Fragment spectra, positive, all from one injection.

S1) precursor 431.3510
57.0698   101 "C4H9+"
69.0697   60 "C5H9+"
71.0854   153 "C5H11+"
81.0696   63 "C6H9+"
83.0853   71 "C6H11+"
85.1010   101 "C6H13+"
95.0853   94 "C7H11+"
97.1009   61 "C7H13+"
109.1010   52 "C8H13+"
111.1166   40
123.1165   37
150.0995   36
151.0752   151 "C9H11O2+"
163.1116   98 "C11H15O+"
164.1151   86
165.0546   72 "C9H9O3+"
165.0909   507 "C10H13O2+"
166.0942   433
167.0701   1000 "C9H11O3+"
167.0967   170
177.0909   103 "C11H13O2+"
178.0950   37
179.0703   63 "C10H11O3+"
181.0860   48 "C10H13O3+"
189.0908   66 "C12H13O2+"
191.1066   63 "C12H15O2+"
192.1100   55
193.0858   112 "C11H13O3+"
203.1066   70 "C13H15O2+"
205.1222   60 "C13H17O2+"
206.1254   56
207.1015   178 "C12H15O3+"
217.1225   59 "C14H17O2+"
220.1415   44
221.1174   91 "C13H17O3+"
235.1331   52 "C14H19O3+ loss of C14H28"
-> The ion is C28H47O3+. A better scan would help confirm this. (p = 0.91). RT = 1319 s.
Possible structures for C28H46O3 [M+H]+ (probability): CC(=CCC1=C(O)C(C)=C(C)C(=O)C1=O)CCCC(C)CCCC(C)CCCC(C)C 0.10 | CC1=C(C)C2=C(CCC(C)(CCCC(C)CCCC(C)CCCC(C)C)O2)C(=O)C1=O 0.03 | Cc1c(O)cc2c(c1C)OC(C)(CCCC(C)CCCC(C)CCCC(C)C)CC2=O 0.03 | none of these 0.84

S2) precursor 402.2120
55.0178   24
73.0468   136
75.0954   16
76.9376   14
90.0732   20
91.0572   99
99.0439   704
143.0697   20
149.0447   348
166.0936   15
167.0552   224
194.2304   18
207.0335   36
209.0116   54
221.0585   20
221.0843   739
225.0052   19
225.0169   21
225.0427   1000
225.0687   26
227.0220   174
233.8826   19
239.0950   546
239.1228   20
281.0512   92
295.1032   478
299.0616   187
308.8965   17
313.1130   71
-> Likely siloxane background ion. (p = 0.95). RT = 1322 s

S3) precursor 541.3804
70.0351   11
123.1167   21
212.2123   12
340.3210   29
341.3235   63
373.1920   99 "C22H30O3P+ loss of C12H24"
428.4599   12
429.1866   20
429.2548   686 "C26H38O3P+ loss of C8H16"
429.3230   20
485.3172   1000 "C30H46O3P+ loss of C4H8"
541.3796   210 "C34H54O3P+ precursor"
-> Tentative composition C34H54O3P+. (p = 0.52). RT = 1322 s

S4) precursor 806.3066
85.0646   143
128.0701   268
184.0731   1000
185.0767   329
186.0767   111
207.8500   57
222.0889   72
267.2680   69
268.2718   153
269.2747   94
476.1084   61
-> Small ions: 128.0701 C6H10NO2+, 85.0646 C5H9O+. No formula scored well. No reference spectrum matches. RT = 1322 s

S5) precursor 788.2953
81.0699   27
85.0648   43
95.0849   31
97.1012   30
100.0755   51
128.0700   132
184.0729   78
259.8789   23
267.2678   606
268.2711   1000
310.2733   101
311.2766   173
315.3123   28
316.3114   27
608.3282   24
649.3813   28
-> Small ions: 128.0700 C6H10NO2+, 100.0755 C5H10NO+. No formula scored well. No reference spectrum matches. RT = 1322 s

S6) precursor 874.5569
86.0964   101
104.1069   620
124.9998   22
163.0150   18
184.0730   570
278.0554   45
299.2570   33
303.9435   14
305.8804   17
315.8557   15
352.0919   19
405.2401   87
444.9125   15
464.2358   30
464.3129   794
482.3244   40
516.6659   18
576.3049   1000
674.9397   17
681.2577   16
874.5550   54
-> Small ions: 104.1069 C5H14NO+, 86.0964 C5H12N+. No formula scored well. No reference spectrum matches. RT = 1323 s

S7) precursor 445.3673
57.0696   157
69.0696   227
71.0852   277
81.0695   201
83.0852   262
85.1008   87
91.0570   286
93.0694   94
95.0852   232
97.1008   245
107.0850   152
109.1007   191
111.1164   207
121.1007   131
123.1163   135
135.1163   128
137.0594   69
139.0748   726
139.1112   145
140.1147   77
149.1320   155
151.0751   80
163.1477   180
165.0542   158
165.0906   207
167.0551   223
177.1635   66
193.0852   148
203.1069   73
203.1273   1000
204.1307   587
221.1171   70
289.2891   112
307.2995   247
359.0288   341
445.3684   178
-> Small ions: 163.1477 C12H19+, 151.0751 C9H11O2+, 149.1320 C11H17+, 139.1112 C9H15O+, 137.0594 C8H9O2+, 135.1163 C10H15+, 123.1163 C9H15+, 121.1007 C9H13+, 111.1164 C8H15+, 109.1007 C8H13+, 107.0850 C8H11+, 97.1008 C7H13+, 95.0852 C7H11+, 93.0694 C7H9+, 85.1008 C6H13+, 83.0852 C6H11+, 81.0695 C6H9+, 71.0852 C5H11+, 69.0696 C5H9+, 57.0696 C4H9+. No formula scored well. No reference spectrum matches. RT = 1324 s

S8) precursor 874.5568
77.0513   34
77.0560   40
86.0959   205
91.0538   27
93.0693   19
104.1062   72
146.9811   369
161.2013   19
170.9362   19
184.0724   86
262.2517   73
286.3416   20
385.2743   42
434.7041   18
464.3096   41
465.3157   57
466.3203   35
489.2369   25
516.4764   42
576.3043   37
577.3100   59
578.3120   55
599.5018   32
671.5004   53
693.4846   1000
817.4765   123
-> Small ions: 104.1062 C5H14NO+, 86.0959 C5H12N+. No formula scored well. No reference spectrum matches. RT = 1325 s

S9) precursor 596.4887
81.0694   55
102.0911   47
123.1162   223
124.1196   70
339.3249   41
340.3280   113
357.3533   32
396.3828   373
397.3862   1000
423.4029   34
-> The ion is C35H66NO6+. A better scan would help confirm this. RT = 1326 s

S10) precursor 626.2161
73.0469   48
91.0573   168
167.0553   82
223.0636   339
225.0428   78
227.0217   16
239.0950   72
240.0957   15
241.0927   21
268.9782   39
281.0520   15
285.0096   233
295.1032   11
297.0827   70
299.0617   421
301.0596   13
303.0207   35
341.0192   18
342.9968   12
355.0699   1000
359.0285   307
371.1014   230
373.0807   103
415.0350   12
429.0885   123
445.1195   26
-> Likely siloxane background ion. (p = 0.95). RT = 1327 s

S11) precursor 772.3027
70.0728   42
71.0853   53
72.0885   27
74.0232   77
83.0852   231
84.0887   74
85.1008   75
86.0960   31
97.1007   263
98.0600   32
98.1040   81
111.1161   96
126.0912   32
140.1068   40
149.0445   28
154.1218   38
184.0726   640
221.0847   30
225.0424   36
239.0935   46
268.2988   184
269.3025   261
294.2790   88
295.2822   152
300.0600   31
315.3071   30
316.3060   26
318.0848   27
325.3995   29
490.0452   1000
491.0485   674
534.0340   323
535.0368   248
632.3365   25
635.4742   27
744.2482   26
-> Small ions: 111.1161 C8H15+, 97.1007 C7H13+, 85.1008 C6H13+, 83.0852 C6H11+, 74.0232 C2H4NO2+, 71.0853 C5H11+. No formula scored well. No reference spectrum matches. RT = 1327 s

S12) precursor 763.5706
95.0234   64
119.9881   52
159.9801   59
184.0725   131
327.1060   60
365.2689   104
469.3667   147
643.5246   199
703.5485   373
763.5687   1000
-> Mass differences fit C2H4O2 to 703.5485. Small ions: 95.0234 C4H3N2O+. No formula scored well. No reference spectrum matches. RT = 1329 s

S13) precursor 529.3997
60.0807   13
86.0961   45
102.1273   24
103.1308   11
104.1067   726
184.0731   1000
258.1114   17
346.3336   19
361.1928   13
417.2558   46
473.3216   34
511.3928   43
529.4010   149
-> Candidate ion formulas, none certain: C32H53N2O4+, score 0.84. Under C32H53N2O4+: assigned ions: 104.1067 C5H14NO+, 86.0961 C5H12N+. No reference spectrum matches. RT = 1329 s

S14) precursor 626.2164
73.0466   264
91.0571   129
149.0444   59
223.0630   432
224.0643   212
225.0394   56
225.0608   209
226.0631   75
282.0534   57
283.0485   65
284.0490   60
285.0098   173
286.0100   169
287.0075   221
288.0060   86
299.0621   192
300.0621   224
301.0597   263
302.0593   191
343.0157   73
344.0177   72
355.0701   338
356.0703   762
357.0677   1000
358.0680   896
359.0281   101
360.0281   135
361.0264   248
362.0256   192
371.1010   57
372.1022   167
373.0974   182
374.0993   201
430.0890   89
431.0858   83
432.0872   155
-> Likely siloxane background ion. A better scan would help confirm this. (p = 0.93). RT = 1330 s

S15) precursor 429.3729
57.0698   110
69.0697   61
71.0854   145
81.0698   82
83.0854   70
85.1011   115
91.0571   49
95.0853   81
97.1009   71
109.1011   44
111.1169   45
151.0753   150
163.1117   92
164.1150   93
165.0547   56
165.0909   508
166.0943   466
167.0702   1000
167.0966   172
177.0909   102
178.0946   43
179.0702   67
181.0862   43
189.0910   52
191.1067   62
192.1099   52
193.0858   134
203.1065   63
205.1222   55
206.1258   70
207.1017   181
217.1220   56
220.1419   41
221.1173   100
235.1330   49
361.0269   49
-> Tentative composition C29H49O2+. A better scan would help confirm this. Much of the strong signal is not assigned to this ion. RT = 1330 s

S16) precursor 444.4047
57.0697   227 "C4H9+"
69.0697   349 "C5H9+"
71.0852   296 "C5H11+"
73.0465   244
81.0696   271 "C6H9+"
83.0852   349 "C6H11+"
85.1008   125 "C6H13+"
91.0570   184
95.0852   323 "C7H11+"
97.1008   351 "C7H13+"
107.0850   159 "C8H11+"
109.1007   203 "C8H13+"
111.1163   218 "C8H15+"
121.1008   199 "C9H13+"
123.1162   151 "C9H15+"
135.1163   154 "C10H15+"
139.0748   1000 "C8H11O2+"
139.1111   224 "C9H15O+"
140.1146   128
149.0445   201
149.1319   231 "C11H17+"
151.0747   106 "C9H11O2+"
163.1476   215 "C12H19+"
165.0541   191
165.0905   260 "C10H13O2+"
167.0549   137
177.0907   87
185.1166   631 "C10H17O3+"
186.1201   372
193.0855   201
203.1271   816 "C10H19O4+"
204.1307   539
289.2888   212
307.2993   287
341.0177   145
359.0281   313
-> Tentative composition C26H54NO4+. (p = 0.66). RT = 1332 s

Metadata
Organism: Homo sapiens
Acquired on: Orbitrap Eclipse
This injection: material: plasma (NIST SRM 1950 reference material)
Project: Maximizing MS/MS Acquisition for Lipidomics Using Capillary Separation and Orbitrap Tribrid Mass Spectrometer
